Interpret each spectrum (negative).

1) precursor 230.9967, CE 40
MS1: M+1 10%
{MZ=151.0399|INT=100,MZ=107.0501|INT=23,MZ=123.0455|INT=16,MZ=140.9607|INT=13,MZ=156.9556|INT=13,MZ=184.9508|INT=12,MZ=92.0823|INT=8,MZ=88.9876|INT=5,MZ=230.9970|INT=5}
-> [M-H]- of C8H8O6S; a weak lead is 2-[4-(sulfooxy)phenyl]acetic acid, O=C(O)Cc1ccc(OS(=O)(=O)O)cc1 or something close to it. Estimated probability 0.52. RT 6.9 min.
Peak formulas, by exact mass: m/z 88.9876 C2HO4-; m/z 107.0501 C7H7O-; m/z 123.0455 C7H7O2-; m/z 151.0399 C8H7O3- loss of SO3; m/z 230.9970 C8H7O6S- precursor
Candidates for C8H8O6S [M-H]-, with the chance of each: 2-[4-(sulfooxy)phenyl]acetic acid, O=C(O)Cc1ccc(OS(=O)(=O)O)cc1 (41%); 2-Hydroxyphenylacetic acid sulfate, O=C(O)Cc1ccccc1OS(=O)(=O)O (3%); not listed (56%)

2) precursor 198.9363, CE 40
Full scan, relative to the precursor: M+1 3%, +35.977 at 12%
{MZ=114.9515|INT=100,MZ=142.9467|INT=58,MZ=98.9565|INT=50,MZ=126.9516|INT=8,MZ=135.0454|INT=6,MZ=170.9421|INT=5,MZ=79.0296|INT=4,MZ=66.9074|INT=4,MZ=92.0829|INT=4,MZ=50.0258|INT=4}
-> Likely inorganic or metal-containing ion. Estimated probability 0.80. RT 6.6 min.

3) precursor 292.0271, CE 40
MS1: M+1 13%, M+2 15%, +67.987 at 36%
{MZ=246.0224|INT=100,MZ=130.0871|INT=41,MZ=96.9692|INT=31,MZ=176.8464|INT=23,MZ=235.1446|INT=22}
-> Neutral losses: CH2O2 to 246.0224. RT 8.2 min.

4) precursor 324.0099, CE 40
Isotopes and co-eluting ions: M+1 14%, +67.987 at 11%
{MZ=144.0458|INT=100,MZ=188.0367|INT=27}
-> Tentative formulas, best first: C12H7FN3O5S- (score 0.37, explains 73%). RT 7.7 min.

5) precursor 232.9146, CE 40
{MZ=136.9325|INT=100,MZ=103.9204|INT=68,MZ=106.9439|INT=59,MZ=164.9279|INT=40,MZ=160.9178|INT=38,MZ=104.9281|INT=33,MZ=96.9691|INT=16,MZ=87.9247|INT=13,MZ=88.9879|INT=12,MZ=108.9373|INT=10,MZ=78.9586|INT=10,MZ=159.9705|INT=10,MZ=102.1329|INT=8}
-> Likely inorganic or metal-containing ion. Estimated probability 0.65. The spectrum may be mixed. RT 6.7 min.

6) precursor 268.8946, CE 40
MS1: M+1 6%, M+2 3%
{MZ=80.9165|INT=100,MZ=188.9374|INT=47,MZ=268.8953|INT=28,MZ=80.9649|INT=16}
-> Likely inorganic or metal-containing ion. Estimated probability 0.65. RT 8.1 min.

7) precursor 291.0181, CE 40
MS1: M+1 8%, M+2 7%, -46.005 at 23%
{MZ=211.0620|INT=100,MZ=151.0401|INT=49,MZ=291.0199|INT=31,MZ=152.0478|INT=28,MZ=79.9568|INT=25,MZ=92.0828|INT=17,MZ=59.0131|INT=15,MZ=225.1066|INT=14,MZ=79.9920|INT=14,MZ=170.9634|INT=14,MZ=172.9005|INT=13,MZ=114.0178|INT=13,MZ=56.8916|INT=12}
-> Ion formula probably C10H11O8S-. Estimated probability 0.80. RT 8.1 min.
Peak formulas, by exact mass: m/z 59.0131 C2H3O2-; m/z 151.0401 C8H7O3-; m/z 152.0478 C8H8O3-•; m/z 211.0620 C10H11O5- loss of SO3; m/z 291.0199 C10H11O8S- precursor

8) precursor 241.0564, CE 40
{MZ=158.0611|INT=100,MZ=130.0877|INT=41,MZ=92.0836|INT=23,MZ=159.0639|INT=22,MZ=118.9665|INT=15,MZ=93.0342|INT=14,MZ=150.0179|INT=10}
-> Unassigned. The spectrum may be mixed. RT 7.7 min.

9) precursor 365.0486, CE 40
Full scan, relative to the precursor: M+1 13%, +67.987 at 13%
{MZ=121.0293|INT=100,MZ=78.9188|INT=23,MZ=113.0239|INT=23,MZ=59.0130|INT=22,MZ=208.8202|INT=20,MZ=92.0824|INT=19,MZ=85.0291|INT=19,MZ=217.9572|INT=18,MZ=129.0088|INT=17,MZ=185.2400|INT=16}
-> Ion C14H14NaO10-, likely [M-H+HCOONa]- of C13H14O8; structure open. Another ion of the same compound would help confirm this. Estimated probability 0.89. RT 8.2 min.
Peak formulas, by exact mass: m/z 59.0130 C2H3O2-; m/z 85.0291 C4H5O2-; m/z 113.0239 C5H5O3-; m/z 121.0293 C7H5O2-

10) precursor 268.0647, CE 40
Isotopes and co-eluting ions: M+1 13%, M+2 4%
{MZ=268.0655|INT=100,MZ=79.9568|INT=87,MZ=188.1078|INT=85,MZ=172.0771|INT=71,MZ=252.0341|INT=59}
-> Ion formula probably C12H14NO4S-. Estimated probability 0.83. RT 8.5 min.
Peak formulas, by exact mass: m/z 172.0771 C11H10NO- loss of CH4O3S; m/z 188.1078 C12H14NO- loss of SO3; m/z 252.0341 C11H10NO4S- loss of CH4; m/z 268.0655 C12H14NO4S- precursor
Candidates for C12H15NO4S [M-H]-, with the chance of each: CC1=CC(C)(C)Nc2ccc(OS(=O)(=O)O)cc21 (in silico) (15%); not listed (85%)

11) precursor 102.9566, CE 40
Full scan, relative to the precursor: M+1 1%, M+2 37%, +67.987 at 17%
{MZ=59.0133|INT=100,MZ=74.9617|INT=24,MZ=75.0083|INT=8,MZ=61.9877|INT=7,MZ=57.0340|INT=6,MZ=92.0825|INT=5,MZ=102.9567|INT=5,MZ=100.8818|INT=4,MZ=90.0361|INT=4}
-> Neutral losses: CO to 74.9617. RT 8.3 min.

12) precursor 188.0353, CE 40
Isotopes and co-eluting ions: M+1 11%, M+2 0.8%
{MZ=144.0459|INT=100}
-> Ion C10H6NO3-, likely [M-H]- of C10H7NO3; structure open. Estimated probability 0.99. RT 7.7 min.
Peak formulas, by exact mass: m/z 144.0459 C9H6NO- loss of CO2
Candidates for C10H7NO3 [M-H]-, with the chance of each: Kynurenic acid, O=C(O)c1cc(=O)c2ccccc2[nH]1 (36%); 4-oxo-1H-quinoline-3-carboxylic acid, O=C(O)c1cnc2ccccc2c1O (4%); not listed (60%)

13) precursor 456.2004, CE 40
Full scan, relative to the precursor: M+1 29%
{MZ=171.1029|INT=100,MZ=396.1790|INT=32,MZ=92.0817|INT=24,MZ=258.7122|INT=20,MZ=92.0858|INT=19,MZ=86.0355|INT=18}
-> Neutral losses: C2H4O2 to 396.1790. Tentative formulas, best first: C18H35NO10P- (score 0.24, explains 47%). RT 8.3 min.

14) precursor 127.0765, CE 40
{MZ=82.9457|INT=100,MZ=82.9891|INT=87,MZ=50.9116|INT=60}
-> Ion formula probably C7H11O2-. The spectrum may be mixed. RT 8.1 min.

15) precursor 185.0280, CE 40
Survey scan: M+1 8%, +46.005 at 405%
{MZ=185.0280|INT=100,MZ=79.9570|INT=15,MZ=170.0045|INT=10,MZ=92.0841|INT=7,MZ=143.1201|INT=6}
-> Ion C8H9O3S-, likely [M-H]- of C8H10O3S; structure open. This scan alone may not settle the call. Estimated probability 0.84. RT 8.3 min.
Peak formulas, by exact mass: m/z 170.0045 C7H6O3S-•; m/z 185.0280 C8H9O3S- precursor
Candidates for C8H10O3S [M-H]-, with the chance of each: 2-ethylbenzenesulfonic acid, CCc1ccccc1S(=O)(=O)O (31%); 4-ethylphenylsulfonic acid, CCc1ccc(S(=O)(=O)O)cc1 (11%); not listed (58%)

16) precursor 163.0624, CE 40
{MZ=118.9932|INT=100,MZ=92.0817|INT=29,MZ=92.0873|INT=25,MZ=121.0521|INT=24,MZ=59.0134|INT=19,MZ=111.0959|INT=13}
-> Unassigned. The spectrum may be mixed. RT 7.2 min.

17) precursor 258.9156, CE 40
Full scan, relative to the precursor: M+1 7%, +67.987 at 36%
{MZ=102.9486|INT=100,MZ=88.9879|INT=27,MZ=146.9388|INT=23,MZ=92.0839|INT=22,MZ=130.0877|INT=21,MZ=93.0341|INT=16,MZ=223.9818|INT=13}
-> No confident match or formula. RT 7.3 min.

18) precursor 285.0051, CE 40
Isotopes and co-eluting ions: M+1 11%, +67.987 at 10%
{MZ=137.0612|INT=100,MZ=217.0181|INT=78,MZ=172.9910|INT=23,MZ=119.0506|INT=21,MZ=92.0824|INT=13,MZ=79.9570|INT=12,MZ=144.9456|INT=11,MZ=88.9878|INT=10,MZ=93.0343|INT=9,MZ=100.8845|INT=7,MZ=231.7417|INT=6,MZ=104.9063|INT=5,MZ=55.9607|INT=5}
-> Ion C9H10NaO7S-, likely [M-H+HCOONa]- of C8H10O5S; structure open. Class: Organic sulfuric acids and derivatives. Another ion of the same compound would help confirm this. Estimated probability 0.89. RT 7.3 min.
Peak formulas, by exact mass: m/z 88.9878 C2HO4-; m/z 93.0343 C6H5O-; m/z 119.0506 C8H7O-; m/z 137.0612 C8H9O2-; m/z 172.9910 C6H5O4S-; m/z 217.0181 C8H9O5S- loss of CHNaO2

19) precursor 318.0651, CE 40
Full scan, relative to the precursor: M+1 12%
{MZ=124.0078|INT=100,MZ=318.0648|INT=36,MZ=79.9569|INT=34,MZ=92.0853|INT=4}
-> Ion C12H16NO7S-, likely [M-H]- of C12H17NO7S; structure open. Estimated probability 0.76. RT 7.8 min.
Peak formulas, by exact mass: m/z 124.0078 C2H6NO3S-; m/z 318.0648 C12H16NO7S- precursor

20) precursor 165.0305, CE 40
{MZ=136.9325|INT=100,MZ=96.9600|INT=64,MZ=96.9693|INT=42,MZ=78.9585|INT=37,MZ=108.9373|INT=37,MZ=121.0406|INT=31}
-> Likely inorganic or metal-containing ion. Estimated probability 0.65. The spectrum may be mixed. RT 7.2 min.

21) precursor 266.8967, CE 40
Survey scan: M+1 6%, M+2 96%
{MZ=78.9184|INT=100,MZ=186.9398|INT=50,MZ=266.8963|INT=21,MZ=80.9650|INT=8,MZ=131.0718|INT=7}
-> Ion formula probably C6H4BrO5S-. Estimated probability 0.76. RT 8.1 min.
Peak formulas, by exact mass: m/z 78.9184 Br-; m/z 80.9650 HO3S-; m/z 186.9398 C6H4BrO2- loss of SO3; m/z 266.8963 C6H4BrO5S- precursor
Candidates for C6H5BrO5S [M-H]-, with the chance of each: 4-bromo-2,5-dihydroxybenzenesulfonic acid, O=S(=O)(O)c1cc(O)c(Br)cc1O (12%); not listed (88%)

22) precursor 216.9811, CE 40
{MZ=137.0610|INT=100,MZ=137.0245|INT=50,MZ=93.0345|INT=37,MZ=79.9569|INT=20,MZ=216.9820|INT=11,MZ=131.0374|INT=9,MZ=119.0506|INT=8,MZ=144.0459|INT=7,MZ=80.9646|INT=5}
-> Ion C7H5O6S-, likely [M-H]- of C7H6O6S; structure open. Estimated probability 0.99. The spectrum may be mixed. RT 7.6 min.
Peak formulas, by exact mass: m/z 80.9646 HO3S-; m/z 93.0345 C6H5O-; m/z 137.0245 C7H5O3- loss of SO3; m/z 216.9820 C7H5O6S- precursor

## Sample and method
Organism or sample type: Canis lupus familiaris
MS platform: Thermo Q Exactive Orbitrap
This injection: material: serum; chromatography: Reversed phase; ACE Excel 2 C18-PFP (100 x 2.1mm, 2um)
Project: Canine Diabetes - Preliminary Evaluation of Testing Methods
